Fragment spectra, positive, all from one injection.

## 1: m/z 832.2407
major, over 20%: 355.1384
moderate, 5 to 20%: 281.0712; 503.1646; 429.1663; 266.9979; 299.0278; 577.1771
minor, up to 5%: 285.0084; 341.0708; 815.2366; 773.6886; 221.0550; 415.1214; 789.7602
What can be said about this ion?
Reads as siloxane background ion. A better scan would help confirm this. Retention 65.2 min.

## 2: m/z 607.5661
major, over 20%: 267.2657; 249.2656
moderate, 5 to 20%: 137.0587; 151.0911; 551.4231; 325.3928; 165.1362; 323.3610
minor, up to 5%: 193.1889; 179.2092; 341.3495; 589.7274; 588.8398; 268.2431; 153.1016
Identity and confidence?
Composition C39H75O4+; not identified further. A better scan would help confirm this. Retention 65.2 min.

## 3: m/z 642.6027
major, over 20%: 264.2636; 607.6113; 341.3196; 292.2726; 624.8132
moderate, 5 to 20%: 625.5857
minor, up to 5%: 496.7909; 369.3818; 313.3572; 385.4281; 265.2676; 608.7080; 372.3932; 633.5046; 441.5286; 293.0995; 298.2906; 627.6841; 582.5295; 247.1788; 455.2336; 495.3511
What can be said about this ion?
Ion formula probably C39H80NO5+. Some main peaks are unassigned, so the spectrum may be mixed. Retention 65.2 min.

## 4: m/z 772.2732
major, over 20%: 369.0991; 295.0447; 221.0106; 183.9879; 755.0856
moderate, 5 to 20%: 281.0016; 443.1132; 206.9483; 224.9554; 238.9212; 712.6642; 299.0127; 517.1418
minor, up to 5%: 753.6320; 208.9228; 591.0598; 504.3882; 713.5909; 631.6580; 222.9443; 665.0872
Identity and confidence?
Reads as siloxane background ion. A better scan would help confirm this. Retention 65.3 min.

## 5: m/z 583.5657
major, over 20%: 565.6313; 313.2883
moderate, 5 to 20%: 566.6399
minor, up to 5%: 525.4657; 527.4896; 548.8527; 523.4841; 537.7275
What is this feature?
Ion formula probably C37H75O4+. A better scan would help confirm this. Some main peaks are unassigned, so the spectrum may be mixed. Retention 65.3 min.

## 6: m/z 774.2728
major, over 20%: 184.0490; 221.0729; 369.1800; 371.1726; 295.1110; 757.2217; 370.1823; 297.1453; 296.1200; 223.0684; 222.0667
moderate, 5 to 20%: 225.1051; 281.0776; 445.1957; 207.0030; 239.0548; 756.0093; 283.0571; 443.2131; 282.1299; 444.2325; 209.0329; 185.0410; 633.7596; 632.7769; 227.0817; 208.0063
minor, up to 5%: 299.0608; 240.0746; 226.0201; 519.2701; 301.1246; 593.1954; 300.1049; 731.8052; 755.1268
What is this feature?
Reads as siloxane background ion. A better scan would help confirm this. Retention 65.3 min.

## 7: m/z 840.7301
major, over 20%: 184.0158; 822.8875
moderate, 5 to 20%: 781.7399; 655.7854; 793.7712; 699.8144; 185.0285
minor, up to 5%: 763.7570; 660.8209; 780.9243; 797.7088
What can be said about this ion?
Ion formula probably C50H98NO8+. A better scan would help confirm this. Retention 65.4 min.

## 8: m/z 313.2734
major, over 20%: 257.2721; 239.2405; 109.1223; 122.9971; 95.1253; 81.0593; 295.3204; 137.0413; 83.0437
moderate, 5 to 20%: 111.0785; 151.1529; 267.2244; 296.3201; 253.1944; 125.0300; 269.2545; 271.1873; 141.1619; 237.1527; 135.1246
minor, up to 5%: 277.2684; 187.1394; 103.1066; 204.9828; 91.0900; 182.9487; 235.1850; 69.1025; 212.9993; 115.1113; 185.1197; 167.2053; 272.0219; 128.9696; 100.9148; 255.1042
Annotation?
Composition C19H37O3+; not identified further. A better scan would help confirm this. Some main peaks are unassigned, so the spectrum may be mixed. Retention 65.4 min.

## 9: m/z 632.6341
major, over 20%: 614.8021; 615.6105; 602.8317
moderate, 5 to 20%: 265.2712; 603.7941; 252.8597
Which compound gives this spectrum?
Composition C42H82NO2+; not identified further. A better scan would help confirm this. Some main peaks are unassigned, so the spectrum may be mixed. Retention 65.5 min.

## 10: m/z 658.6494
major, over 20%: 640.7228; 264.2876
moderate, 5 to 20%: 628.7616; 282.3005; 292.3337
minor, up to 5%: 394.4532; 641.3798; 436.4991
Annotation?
Composition C44H84NO2+; not identified further. A better scan would help confirm this. Some main peaks are unassigned, so the spectrum may be mixed. Retention 65.6 min.

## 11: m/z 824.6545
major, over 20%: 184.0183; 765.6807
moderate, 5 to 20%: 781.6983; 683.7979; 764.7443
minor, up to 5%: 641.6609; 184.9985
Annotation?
Ion formula probably C48H91NO7P+. A better scan would help confirm this. Some main peaks are unassigned, so the spectrum may be mixed. Retention 65.6 min.

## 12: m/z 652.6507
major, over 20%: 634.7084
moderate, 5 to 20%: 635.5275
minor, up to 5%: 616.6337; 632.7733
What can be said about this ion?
Ion formula probably C42H84NO3+. What was isolated is the M+2 isotope of that ion. Retention 65.7 min.

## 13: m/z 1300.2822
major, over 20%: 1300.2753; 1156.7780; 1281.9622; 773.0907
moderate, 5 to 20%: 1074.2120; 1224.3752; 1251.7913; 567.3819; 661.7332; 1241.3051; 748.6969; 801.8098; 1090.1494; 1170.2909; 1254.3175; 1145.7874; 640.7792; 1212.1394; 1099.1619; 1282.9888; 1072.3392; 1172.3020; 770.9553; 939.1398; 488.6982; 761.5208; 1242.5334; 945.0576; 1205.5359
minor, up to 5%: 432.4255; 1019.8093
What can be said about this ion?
Ion formula probably C84H167N2O6+. This ion alone may not settle the call. Some main peaks are unassigned, so the spectrum may be mixed. Retention 65.7 min.

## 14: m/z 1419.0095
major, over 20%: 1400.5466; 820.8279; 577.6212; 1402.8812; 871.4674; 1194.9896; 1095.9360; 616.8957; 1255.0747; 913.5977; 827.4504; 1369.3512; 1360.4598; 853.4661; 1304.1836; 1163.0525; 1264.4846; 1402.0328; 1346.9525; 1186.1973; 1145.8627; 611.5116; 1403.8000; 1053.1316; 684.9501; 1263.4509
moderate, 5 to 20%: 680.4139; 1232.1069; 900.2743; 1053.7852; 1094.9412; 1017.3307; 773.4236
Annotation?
Ion formula probably C77H146NO17P2+. A better scan would help confirm this. Retention 65.9 min.

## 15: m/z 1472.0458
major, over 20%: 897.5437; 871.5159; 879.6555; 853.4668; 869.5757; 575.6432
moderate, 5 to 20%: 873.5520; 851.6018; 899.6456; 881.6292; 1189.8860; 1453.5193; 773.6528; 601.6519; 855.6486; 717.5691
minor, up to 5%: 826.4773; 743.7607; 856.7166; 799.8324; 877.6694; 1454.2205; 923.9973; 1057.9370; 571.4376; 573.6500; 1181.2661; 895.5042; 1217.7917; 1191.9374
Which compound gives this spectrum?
Ion formula probably C81H150NO17P2+. What was isolated is the M+1 isotope of that ion. Retention 66.1 min.

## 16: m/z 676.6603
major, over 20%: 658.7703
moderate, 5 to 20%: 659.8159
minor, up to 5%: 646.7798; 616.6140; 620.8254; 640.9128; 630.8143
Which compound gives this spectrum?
Reads as inorganic or metal-containing ion. Retention 66.1 min.

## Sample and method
Sample origin: Homo sapiens
MS platform: LTQ Orbitrap Velos
Study design: Primary human lung fibroblasts were infected with recombinant MERS coronavirus (icMERS-CoV) or mock-infected, and cells were collected over a 0 to 48 h time course for lipidomics. The design compares infected with time-matched mock cells, with five replicates per condition.
Preparation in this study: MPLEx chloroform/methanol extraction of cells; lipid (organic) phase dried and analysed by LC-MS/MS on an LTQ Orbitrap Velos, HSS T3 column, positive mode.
Time: 36 h
Treatment: icMERS-CoV infection
Method: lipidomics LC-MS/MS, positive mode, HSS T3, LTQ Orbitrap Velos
Material: primary lung fibroblasts
Project: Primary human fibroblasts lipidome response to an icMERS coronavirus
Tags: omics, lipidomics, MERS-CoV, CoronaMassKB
